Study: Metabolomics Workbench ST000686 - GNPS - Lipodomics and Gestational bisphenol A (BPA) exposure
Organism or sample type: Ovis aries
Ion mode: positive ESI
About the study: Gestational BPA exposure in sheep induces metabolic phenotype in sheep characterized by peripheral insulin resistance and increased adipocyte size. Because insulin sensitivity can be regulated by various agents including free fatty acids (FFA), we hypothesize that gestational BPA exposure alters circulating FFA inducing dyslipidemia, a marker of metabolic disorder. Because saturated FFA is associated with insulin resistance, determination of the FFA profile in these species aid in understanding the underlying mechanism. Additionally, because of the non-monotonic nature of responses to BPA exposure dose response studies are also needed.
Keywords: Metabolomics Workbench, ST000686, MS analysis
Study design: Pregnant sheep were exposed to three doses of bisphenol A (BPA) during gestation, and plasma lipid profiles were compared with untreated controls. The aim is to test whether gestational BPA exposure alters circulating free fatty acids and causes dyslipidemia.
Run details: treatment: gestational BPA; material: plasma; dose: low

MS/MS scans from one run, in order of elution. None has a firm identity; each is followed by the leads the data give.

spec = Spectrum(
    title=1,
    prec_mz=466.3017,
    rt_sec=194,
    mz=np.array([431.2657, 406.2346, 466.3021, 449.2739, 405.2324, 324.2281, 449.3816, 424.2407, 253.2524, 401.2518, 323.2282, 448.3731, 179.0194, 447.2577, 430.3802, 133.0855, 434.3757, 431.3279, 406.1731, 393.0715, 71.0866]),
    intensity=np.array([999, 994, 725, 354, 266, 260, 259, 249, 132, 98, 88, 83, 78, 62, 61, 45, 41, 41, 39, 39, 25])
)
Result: Precursor loses NH3 to 449.2739.

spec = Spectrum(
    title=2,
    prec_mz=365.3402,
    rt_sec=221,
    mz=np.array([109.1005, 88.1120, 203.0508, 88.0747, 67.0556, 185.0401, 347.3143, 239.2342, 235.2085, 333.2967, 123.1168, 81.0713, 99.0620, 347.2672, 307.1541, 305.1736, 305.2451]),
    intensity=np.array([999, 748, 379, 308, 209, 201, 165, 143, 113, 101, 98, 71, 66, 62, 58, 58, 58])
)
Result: Small ions: 123.1168 C9H15+, 109.1005 C8H13+, 88.1120 C5H14N+, 88.0747 C4H10NO+.

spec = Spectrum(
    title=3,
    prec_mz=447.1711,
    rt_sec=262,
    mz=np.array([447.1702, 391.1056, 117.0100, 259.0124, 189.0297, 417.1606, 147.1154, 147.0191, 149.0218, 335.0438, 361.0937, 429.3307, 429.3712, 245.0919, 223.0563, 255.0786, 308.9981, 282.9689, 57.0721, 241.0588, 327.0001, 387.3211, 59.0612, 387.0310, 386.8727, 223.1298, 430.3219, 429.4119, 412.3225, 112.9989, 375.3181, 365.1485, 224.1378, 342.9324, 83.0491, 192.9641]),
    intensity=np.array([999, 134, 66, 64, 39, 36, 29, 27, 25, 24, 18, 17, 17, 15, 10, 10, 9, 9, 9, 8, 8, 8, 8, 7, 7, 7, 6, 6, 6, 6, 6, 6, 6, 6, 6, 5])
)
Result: Precursor loses CH2O to 417.1606, C4H8 to 391.1056. Small ions: 59.0612 C2H7N2+.

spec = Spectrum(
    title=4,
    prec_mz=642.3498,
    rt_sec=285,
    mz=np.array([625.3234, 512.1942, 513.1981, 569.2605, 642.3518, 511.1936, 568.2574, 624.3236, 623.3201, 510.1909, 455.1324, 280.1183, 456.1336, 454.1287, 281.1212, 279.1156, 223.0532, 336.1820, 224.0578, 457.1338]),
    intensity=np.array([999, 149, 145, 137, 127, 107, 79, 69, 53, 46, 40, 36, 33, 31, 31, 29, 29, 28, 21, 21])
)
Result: Precursor loses NH3 to 625.3234. Candidate ion formulas, none certain: C36H49N3NaO6+, score 0.11; C36H47F3N3O4+, score 0.10.

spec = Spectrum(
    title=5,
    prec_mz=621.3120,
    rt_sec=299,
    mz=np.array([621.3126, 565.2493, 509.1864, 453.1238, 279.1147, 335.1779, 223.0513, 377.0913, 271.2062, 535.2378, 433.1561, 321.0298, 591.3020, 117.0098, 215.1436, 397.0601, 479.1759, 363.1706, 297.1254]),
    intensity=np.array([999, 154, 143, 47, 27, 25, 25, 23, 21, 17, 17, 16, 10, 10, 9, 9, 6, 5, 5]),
    ann=["C33H51O7P2+ (precursor)", "C29H43O7P2+ (loss of C4H8)", "C25H35O7P2+", "C21H27O7P2+", "", "", "C11H12O3P+", "C15H23O7P2+", "C19H27O+", "C28H41O6P2+ (loss of C5H10O)", "C19H31O7P2+", "", "C32H49O6P2+ (loss of CH2O)", "", "C15H19O+", "C17H19O7P2+", "", "", ""]
)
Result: Ion formula probably C33H51O7P2+.
Structure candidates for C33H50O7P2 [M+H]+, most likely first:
CC(C)(C)c1ccc(OP2OCC3(CO2)COP(=O)(Oc2ccc(C(C)(C)C)cc2C(C)(C)C)OC3)c(C(C)(C)C)c1: 0.39
none of these: 0.61

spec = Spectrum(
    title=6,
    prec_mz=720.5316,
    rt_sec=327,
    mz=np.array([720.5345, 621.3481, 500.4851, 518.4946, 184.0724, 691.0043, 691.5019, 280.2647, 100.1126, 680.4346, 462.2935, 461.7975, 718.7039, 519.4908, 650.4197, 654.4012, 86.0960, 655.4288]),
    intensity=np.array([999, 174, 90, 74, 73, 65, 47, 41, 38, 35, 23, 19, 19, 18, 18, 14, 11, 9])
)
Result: Small ions: 100.1126 C6H14N+, 86.0960 C5H12N+.

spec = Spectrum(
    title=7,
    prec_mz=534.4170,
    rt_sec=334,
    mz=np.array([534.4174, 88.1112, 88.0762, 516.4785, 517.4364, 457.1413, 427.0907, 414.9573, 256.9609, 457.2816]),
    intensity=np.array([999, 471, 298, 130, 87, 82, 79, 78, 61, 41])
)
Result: Small ions: 88.1112 C5H14N+, 88.0762 C4H10NO+. Candidate ion formulas, none certain: C32H56NO5+, score 0.23.

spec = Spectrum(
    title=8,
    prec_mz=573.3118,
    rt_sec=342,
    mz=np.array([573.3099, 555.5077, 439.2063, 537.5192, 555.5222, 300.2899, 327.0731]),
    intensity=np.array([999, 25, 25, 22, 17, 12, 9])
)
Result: Ion formula probably C34H47NaO4P+. Another ion of the same compound would help confirm this.
